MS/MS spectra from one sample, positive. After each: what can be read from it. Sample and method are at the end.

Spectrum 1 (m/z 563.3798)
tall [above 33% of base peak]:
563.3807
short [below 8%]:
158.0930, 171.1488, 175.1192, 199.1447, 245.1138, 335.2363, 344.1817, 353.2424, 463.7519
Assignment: Fragments: 245.1138 C10H17N2O5+, 199.1447 C10H19N2O2+, 175.1192 C6H15N4O2+. Best ion formula, uncertain: C30H51N4O6+. Confidence 0.77. It comes off at 4.1 min.

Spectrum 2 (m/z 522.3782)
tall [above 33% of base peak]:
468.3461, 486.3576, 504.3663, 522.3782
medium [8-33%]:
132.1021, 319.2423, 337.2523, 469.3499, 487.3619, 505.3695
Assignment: Likely Leucocholic acid, CC(C)CC(NC(=O)CCC(C)C1CCC2C3C(O)CC4CC(O)CCC4(C)C3CC(O)C12C)C(=O)O or a close isomer (C30H51NO6, [M+H]+). Likely class: Steroids and steroid derivatives. Confidence 0.89. It comes off at 6.2 min.
Possible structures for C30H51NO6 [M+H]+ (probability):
- Leucocholic acid, CC(C)CC(NC(=O)CCC(C)C1CCC2C3C(O)CC4CC(O)CCC4(C)C3CC(O)C12C)C(=O)O (32%)
- Ile-CA, CCC(C)C(NC(=O)CCC(C)C1CCC2C3C(O)CC4CC(O)CCC4(C)C3CC(O)C12C)C(=O)O (9%)
- CC(CCC(=O)NCCCCCC(=O)O)C1CCC2C3C(O)CC4CC(O)CCC4(C)C3CC(O)C12C (7%)
- not listed (52%)

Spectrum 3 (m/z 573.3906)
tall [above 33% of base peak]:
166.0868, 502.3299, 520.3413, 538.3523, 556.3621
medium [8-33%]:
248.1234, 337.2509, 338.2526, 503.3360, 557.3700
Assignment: Likely Phe-CA, CC(CCC(=O)NC(Cc1ccccc1)C(=O)O)C1CCC2C3C(O)CC4CC(O)CCC4(C)C3CC(O)C12C or a close isomer (C33H49NO6, [M+NH4]+). Likely class: Steroids and steroid derivatives. Confidence 0.82. It comes off at 6.3 min.
Possible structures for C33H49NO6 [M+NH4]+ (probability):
- Phe-CA, CC(CCC(=O)NC(Cc1ccccc1)C(=O)O)C1CCC2C3C(O)CC4CC(O)CCC4(C)C3CC(O)C12C (21%)
- not listed (79%)

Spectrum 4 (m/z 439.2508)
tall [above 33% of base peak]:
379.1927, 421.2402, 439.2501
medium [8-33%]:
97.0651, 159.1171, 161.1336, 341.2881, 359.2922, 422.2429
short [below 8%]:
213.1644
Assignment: Losses from the precursor: H2O to 421.2402. By mass alone: 159.1171 C12H15+, 97.0651 C6H9O+. It comes off at 4.4 min.

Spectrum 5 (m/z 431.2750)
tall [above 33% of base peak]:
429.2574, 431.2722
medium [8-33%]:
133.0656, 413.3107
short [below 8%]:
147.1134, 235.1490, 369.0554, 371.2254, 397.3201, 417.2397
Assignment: By mass alone: 147.1134 C6H15N2O2+. It comes off at 6.1 min.

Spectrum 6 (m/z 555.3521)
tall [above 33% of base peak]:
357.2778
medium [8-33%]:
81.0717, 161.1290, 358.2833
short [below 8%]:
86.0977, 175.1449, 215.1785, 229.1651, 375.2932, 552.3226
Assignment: Ion C30H51O9+, likely [M+H]+ of C30H50O9; structure open. Likely class: Steroids and steroid derivatives. Confidence 0.89. It comes off at 5.1 min.
Possible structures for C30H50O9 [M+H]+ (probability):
- CC(CCC(=O)O)C1CCC2C3CCC4CC(OC5OC(CO)C(O)C(O)C5O)CCC4(C)C3CC(O)C12C (30%)
- chenodeoxycholic acid-3-O-glucoside, CC(CCC(=O)O)C1CCC2C3C(O)CC4CC(OC5OC(CO)C(O)C(O)C5O)CCC4(C)C3CCC12C (5%)
- not listed (65%)

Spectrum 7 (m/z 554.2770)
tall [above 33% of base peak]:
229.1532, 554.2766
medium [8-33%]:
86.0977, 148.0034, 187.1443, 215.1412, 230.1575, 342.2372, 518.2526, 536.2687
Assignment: Ion formula C26H45NNaO8S+; adduct and structure open. This scan alone may not settle the call. It comes off at 3.8 min.

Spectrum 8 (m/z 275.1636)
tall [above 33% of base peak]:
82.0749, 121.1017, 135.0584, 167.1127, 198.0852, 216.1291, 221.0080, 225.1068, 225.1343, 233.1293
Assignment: By mass alone: 121.1017 C9H13+. It comes off at 6.0 min.

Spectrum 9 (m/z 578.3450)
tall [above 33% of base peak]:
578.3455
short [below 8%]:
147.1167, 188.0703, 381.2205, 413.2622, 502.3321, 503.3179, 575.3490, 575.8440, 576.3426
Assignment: Ion formula C33H49NNaO6+; adduct and structure open. This ion alone may not settle the call. It comes off at 6.3 min.

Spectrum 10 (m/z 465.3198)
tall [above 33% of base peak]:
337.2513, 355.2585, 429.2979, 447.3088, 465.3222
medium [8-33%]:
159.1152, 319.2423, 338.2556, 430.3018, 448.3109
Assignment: Best ion formula, uncertain: C27H45O6+. This scan alone may not settle the call. It comes off at 5.0 min.

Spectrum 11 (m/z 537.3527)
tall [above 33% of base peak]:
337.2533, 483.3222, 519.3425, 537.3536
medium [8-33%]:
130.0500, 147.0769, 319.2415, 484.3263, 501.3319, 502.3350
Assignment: Main product ions: 519.3425 C29H47N2O6+, 483.3222 C29H43N2O4+. Likely Gln-CA, CC(CCC(=O)NC(CCC(N)=O)C(=O)O)C1CCC2C3C(O)CC4CC(O)CCC4(C)C3CC(O)C12C or a close isomer (C29H48N2O7, [M+H]+). Likely class: Steroids and steroid derivatives. Confidence 0.90. It comes off at 4.8 min.
Possible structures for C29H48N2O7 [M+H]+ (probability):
- Gln-CA, CC(CCC(=O)NC(CCC(N)=O)C(=O)O)C1CCC2C3C(O)CC4CC(O)CCC4(C)C3CC(O)C12C (27%)
- not listed (73%)

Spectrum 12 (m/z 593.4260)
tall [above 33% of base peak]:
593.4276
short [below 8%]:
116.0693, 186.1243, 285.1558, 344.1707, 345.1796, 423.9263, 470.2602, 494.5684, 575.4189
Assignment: Best ion formula, uncertain: C32H57N4O6+. It comes off at 5.1 min.

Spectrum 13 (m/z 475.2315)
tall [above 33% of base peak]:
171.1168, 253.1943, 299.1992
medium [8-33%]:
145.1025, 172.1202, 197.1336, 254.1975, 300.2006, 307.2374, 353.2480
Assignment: Best ion formula, uncertain: C26H35O8+. This scan alone may not settle the call. Confidence 0.79. It comes off at 5.0 min.

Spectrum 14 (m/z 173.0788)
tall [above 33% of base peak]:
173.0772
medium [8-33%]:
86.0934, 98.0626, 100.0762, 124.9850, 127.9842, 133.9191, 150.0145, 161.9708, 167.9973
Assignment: By mass alone: 100.0762 C5H10NO+. It comes off at 6.4 min.

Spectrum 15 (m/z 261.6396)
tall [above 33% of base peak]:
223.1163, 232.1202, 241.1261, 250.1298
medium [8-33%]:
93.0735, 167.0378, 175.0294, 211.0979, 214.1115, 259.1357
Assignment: Not annotated. It comes off at 5.3 min.

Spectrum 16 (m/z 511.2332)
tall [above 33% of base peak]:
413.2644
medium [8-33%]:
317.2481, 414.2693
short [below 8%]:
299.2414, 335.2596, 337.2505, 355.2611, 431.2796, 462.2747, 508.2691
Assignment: Fragment formulas: 337.2505 C22H34NaO+, 335.2596 C21H35O3+, 317.2481 C21H33O2+, 299.2414 C18H35OS+. Ion C24H40NaO8S+, likely [M+Na]+ of C24H40O8S; structure open. It comes off at 4.9 min.

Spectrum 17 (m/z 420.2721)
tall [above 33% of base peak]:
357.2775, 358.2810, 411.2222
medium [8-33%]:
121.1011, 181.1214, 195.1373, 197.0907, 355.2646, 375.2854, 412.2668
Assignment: Best ion formula, uncertain: C24H38NO5+. This scan alone may not settle the call. It comes off at 5.9 min.

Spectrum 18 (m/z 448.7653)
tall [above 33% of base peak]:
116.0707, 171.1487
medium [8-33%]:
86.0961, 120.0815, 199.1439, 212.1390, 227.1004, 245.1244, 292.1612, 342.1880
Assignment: By mass alone: 120.0815 C8H10N+, 116.0707 C5H10NO2+, 86.0961 C5H12N+. It comes off at 4.0 min.

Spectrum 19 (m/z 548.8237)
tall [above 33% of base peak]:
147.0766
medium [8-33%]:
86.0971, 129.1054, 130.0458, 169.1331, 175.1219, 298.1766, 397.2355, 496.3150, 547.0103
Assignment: By mass alone: 147.0766 C5H11N2O3+, 86.0971 C5H12N+. It comes off at 4.3 min.

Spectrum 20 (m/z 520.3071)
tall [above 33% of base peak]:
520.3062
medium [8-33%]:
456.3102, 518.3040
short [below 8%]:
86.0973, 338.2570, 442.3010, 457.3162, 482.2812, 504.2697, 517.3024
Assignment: Best ion formula, uncertain: C27H47NNaO5S+. This ion alone may not settle the call. It comes off at 4.9 min.

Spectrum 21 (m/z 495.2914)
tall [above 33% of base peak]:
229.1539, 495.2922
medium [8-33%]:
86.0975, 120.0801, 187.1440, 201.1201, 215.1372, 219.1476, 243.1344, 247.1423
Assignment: Not annotated. It comes off at 3.5 min.

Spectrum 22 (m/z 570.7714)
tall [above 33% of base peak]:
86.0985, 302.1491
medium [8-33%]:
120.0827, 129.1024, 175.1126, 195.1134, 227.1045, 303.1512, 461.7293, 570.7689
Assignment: By mass alone: 129.1024 C6H13N2O+. It comes off at 3.7 min.

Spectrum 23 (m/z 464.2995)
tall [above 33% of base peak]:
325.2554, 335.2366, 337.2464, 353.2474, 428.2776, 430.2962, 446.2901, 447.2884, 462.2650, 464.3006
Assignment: Main product ions: 446.2901 C26H40NO5+, 335.2366 C24H31O+. Ion C26H42NO6+, likely [M+H]+ of C26H41NO6; structure open. It comes off at 4.7 min.

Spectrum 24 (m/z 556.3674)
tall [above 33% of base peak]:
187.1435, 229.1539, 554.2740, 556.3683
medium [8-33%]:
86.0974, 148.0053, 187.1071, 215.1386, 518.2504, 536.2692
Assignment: No confident match or formula. It comes off at 3.8 min.

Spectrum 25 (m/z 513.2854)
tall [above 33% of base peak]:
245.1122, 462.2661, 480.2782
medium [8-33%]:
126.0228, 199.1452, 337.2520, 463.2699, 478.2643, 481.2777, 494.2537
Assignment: No confident match or formula. It comes off at 3.9 min.

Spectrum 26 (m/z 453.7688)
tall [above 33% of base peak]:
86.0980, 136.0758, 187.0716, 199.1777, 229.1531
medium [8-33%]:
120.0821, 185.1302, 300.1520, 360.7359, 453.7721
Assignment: By mass alone: 136.0758 C8H10NO+. It comes off at 3.6 min.

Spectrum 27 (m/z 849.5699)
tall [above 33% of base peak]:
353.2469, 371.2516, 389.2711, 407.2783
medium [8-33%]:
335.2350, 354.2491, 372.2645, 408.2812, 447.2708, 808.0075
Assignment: Fragments: 407.2783 C24H39O5+, 353.2469 C24H33O2+. Ion formula C48H81O12+; adduct and structure open. It comes off at 4.9 min.

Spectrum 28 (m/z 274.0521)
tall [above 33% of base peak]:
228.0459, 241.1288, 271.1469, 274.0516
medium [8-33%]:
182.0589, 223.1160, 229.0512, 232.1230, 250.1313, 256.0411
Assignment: Best ion formula, uncertain: C14H12NO3S+. This scan alone may not settle the call. It comes off at 4.9 min.

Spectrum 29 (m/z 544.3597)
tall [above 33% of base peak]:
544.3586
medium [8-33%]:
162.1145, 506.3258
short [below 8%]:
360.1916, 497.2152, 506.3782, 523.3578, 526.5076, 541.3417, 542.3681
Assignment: No confident match or formula. It comes off at 6.2 min.

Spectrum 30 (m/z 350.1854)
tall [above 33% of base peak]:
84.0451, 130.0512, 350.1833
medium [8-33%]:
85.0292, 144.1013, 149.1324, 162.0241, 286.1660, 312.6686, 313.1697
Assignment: By mass alone: 149.1324 C11H17+, 85.0292 C4H5O2+, 84.0451 C4H6NO+. It comes off at 5.0 min.

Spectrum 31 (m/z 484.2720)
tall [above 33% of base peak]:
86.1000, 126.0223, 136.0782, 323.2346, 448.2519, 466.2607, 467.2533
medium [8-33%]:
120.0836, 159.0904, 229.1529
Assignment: Best ion formula, uncertain: C25H42NO6S+. It comes off at 3.6 min.

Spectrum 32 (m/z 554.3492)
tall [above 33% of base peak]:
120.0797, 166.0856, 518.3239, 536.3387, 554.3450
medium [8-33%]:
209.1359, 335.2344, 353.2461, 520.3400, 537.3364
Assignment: Best ion formula, uncertain: C33H48NO6+. This scan alone may not settle the call. It comes off at 5.9 min.

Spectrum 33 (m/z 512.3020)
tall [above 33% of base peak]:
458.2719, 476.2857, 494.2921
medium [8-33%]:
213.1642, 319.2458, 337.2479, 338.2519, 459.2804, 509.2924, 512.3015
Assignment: Best ion formula, uncertain: C27H46NO6S+. Likely class: Steroids and steroid derivatives. Confidence 0.56. It comes off at 5.5 min.

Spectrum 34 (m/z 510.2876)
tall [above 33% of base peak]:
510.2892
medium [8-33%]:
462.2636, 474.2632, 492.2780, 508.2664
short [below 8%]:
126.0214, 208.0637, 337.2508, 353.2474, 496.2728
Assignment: Best ion formula, uncertain: C27H44NO6S+. Confidence 0.52. It comes off at 4.7 min.

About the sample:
Source: Mus musculus
MS platform: maXis
Preparation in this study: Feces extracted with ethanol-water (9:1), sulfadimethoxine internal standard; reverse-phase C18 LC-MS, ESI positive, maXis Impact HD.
Run details: material: feces; treatment: high-fat diet; extract: ethanol-water (9:1); health: SI, NASH, obese; strain: C57Bl/6; antibiotics: none; time: 11 months; method: reverse phase C18, ESI positive, maXis Impact HD
Dataset: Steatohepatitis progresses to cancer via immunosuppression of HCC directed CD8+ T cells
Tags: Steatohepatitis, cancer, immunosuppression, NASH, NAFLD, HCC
